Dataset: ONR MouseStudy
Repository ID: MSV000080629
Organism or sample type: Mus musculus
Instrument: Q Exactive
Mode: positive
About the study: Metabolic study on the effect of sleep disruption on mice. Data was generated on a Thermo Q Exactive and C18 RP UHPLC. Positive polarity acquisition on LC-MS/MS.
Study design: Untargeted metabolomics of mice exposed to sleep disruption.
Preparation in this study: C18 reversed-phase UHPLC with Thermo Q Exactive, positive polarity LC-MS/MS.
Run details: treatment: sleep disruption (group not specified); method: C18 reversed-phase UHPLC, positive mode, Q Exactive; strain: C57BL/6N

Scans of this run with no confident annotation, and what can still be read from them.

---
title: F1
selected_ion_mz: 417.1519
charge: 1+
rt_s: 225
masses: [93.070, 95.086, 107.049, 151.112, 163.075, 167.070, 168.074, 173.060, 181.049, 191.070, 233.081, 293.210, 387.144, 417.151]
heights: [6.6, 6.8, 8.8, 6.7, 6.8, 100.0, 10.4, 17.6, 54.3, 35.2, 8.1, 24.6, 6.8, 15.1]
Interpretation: Best ion formula, uncertain: C22H25O8+. May be an in-source fragment.
Peaks:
- m/z 93.070 C7H9+
- m/z 95.086 C7H11+
- m/z 107.049 C7H7O+
- m/z 151.112 C10H15O+
- m/z 163.075 C10H11O2+
- m/z 167.070 C9H11O3+
- m/z 173.060 C11H9O2+
- m/z 181.049 C9H9O4+
- m/z 191.070 C11H11O3+
- m/z 233.081 C13H13O4+
- m/z 387.144 C21H23O7+ loss of CH2O
- m/z 417.151 precursor

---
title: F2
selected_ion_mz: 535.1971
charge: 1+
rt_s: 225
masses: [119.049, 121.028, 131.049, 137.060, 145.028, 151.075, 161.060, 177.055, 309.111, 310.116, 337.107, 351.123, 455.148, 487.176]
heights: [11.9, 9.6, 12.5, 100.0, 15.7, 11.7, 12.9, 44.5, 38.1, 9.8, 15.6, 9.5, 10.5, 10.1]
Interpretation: Likely formula C30H30O9 ([M+H]+, ion C30H31O9+).
Peaks:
- m/z 119.049 C8H7O+
- m/z 121.028 C7H5O2+
- m/z 131.049 C9H7O+
- m/z 137.060 C8H9O2+
- m/z 145.028 C9H5O2+
- m/z 151.075 C9H11O2+
- m/z 161.060 C10H9O2+
- m/z 177.055 C10H9O3+
- m/z 309.111 C19H17O4+
- m/z 337.107 C20H17O5+
- m/z 351.123 C21H19O5+
- m/z 455.148 C28H23O6+ loss of C2H8O3
- m/z 487.176 C29H27O7+ loss of CH4O2
Possible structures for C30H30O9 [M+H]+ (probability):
- COC(=O)C=Cc1ccc(OC(CO)C(Oc2ccc(C=CC(=O)OC)cc2)c2ccc(O)c(OC)c2)cc1: 17%
- not listed: 83%

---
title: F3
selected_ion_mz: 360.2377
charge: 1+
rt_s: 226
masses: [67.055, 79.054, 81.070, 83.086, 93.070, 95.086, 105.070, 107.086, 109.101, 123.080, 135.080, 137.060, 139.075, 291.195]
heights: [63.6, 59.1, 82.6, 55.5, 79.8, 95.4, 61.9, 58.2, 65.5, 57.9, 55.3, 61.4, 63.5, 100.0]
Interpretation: Likely formula C18H30O6 ([M+NH4]+, ion C18H34NO6+). A better scan would help confirm this.
Peaks:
- m/z 67.055 C5H7+
- m/z 79.054 C6H7+
- m/z 81.070 C6H9+
- m/z 83.086 C6H11+
- m/z 93.070 C7H9+
- m/z 95.086 C7H11+
- m/z 105.070 C8H9+
- m/z 107.086 C8H11+
- m/z 109.101 C8H13+
- m/z 123.080 C8H11O+
- m/z 135.080 C9H11O+
- m/z 137.060 C8H9O2+
- m/z 139.075 C8H11O2+

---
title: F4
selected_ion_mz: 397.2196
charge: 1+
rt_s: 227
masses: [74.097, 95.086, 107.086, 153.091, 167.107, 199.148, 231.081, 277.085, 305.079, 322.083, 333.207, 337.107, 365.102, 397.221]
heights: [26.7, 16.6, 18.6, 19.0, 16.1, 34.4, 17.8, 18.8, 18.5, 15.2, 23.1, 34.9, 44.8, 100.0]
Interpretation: Small ions: 107.086 C8H11+, 95.086 C7H11+, 74.097 C4H12N+.

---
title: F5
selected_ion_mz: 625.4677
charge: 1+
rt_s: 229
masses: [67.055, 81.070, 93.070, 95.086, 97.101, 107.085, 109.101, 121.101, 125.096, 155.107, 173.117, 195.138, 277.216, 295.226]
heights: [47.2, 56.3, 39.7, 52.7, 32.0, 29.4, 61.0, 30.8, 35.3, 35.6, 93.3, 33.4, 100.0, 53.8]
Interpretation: Candidate ion formulas, none certain: C36H65O8+ (100% of fragment height). Top candidate: [M+H]+ of C36H64O8. Assuming C36H65O8+: peaks explained: 295.226 C18H31O3+, 277.216 C18H29O2+, 195.138 C12H19O2+, 173.117 C9H17O3+, 155.107 C9H15O2+, 125.096 C8H13O+, 121.101 C9H13+, 109.101 C8H13+, 107.085 C8H11+, 97.101 C7H13+, 95.086 C7H11+, 93.070 C7H9+, 81.070 C6H9+, 67.055 C5H7+.

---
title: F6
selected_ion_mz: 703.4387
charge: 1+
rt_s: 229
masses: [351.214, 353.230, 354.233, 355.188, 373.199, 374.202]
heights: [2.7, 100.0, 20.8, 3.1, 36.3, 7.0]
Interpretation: Candidate ion formulas, none certain: C38H64NaO10+ (100% of fragment height).

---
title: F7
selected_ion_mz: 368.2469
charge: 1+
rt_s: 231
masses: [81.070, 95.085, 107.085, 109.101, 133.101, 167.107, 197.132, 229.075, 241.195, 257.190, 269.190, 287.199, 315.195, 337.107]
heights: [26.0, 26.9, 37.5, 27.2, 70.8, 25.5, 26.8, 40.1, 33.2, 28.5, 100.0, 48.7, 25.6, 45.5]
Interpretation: Small ions: 133.101 C10H13+, 109.101 C8H13+, 107.085 C8H11+, 95.085 C7H11+, 81.070 C6H9+.

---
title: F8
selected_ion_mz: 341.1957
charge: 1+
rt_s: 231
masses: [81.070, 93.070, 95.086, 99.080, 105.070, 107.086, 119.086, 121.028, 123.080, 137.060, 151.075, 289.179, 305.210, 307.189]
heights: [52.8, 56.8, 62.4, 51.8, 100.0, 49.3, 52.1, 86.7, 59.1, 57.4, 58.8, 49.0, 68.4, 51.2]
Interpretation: Best ion formula, uncertain: C18H29O6+.
Peaks:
- m/z 81.070 C6H9+
- m/z 93.070 C7H9+
- m/z 95.086 C7H11+
- m/z 99.080 C6H11O+
- m/z 105.070 C8H9+
- m/z 107.086 C8H11+
- m/z 119.086 C9H11+
- m/z 121.028 C7H5O2+
- m/z 123.080 C8H11O+
- m/z 137.060 C8H9O2+
- m/z 151.075 C9H11O2+

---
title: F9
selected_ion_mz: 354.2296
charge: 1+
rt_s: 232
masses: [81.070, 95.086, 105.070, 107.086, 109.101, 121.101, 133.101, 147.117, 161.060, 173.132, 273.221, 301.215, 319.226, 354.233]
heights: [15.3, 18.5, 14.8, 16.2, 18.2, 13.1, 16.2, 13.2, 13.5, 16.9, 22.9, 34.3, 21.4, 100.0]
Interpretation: Small ions: 173.132 C13H17+, 147.117 C11H15+, 133.101 C10H13+, 121.101 C9H13+, 109.101 C8H13+, 107.086 C8H11+, 105.070 C8H9+, 95.086 C7H11+, 81.070 C6H9+.

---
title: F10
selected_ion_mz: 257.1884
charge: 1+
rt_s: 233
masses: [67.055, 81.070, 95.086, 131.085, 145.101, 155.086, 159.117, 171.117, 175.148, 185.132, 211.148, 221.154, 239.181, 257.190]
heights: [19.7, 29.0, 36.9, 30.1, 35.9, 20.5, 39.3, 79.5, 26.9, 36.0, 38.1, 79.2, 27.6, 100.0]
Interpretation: Ion formula C18H25O+; adduct and structure open. A better scan would help confirm this.
Peaks:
- m/z 67.055 C5H7+
- m/z 81.070 C6H9+
- m/z 95.086 C7H11+
- m/z 131.085 C10H11+
- m/z 145.101 C11H13+
- m/z 155.086 C12H11+
- m/z 159.117 C12H15+ loss of C6H10O
- m/z 171.117 C13H15+ loss of C5H10O
- m/z 175.148 C13H19+ loss of C5H6O
- m/z 185.132 C14H17+ loss of C4H8O
- m/z 211.148 C16H19+ loss of C2H6O
- m/z 257.190 precursor

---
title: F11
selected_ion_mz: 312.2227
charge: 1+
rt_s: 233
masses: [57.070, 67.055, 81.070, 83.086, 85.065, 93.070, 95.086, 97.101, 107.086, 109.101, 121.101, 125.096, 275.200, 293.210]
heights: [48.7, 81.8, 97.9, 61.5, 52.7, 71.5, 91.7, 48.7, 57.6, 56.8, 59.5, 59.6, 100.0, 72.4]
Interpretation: Best ion formula, uncertain: C18H31O4+. The selected precursor is its M+1 isotope peak.

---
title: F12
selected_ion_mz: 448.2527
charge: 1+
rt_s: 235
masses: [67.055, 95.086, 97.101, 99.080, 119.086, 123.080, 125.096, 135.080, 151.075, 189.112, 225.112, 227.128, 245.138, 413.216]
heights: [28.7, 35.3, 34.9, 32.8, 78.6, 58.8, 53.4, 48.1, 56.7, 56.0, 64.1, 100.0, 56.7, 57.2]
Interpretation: Likely formula C21H34O9 ([M+NH4]+, ion C21H38NO9+). A better scan would help confirm this.
Peaks:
- m/z 67.055 C5H7+
- m/z 95.086 C7H11+
- m/z 97.101 C7H13+
- m/z 99.080 C6H11O+
- m/z 119.086 C9H11+
- m/z 123.080 C8H11O+
- m/z 125.096 C8H13O+
- m/z 135.080 C9H11O+
- m/z 151.075 C9H11O2+
- m/z 189.112 C9H17O4+
- m/z 225.112 C12H17O4+
- m/z 227.128 C12H19O4+
- m/z 245.138 C12H21O5+
- m/z 413.216 C21H33O8+ loss of H2O + NH3

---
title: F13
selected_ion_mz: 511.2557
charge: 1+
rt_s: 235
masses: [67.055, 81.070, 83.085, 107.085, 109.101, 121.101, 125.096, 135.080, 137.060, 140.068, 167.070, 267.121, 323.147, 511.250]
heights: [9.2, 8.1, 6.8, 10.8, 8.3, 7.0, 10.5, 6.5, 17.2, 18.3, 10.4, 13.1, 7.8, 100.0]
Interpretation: Small ions: 121.101 C9H13+, 109.101 C8H13+, 107.085 C8H11+, 83.085 C6H11+, 81.070 C6H9+, 67.055 C5H7+.

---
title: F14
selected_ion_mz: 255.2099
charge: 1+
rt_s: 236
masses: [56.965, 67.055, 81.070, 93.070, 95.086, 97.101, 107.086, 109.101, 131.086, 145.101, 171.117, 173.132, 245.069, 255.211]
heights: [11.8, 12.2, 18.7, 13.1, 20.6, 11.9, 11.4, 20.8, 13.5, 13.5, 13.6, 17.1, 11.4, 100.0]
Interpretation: Best ion formula, uncertain: C19H27+.
Peaks:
- m/z 67.055 C5H7+
- m/z 81.070 C6H9+
- m/z 93.070 C7H9+
- m/z 95.086 C7H11+
- m/z 97.101 C7H13+
- m/z 107.086 C8H11+
- m/z 109.101 C8H13+
- m/z 131.086 C10H11+
- m/z 145.101 C11H13+
- m/z 171.117 C13H15+ loss of C6H12
- m/z 173.132 C13H17+ loss of C6H10
- m/z 255.211 precursor

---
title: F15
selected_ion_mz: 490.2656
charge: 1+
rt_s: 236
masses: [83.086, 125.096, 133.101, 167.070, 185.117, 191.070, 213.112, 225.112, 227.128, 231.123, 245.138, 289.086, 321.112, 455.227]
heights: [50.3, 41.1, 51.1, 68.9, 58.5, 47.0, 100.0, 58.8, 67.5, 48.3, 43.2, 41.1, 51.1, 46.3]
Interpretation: Small ions: 133.101 C10H13+, 83.086 C6H11+. Candidate ion formulas, none certain: C23H40NO10+ (90% of fragment height).
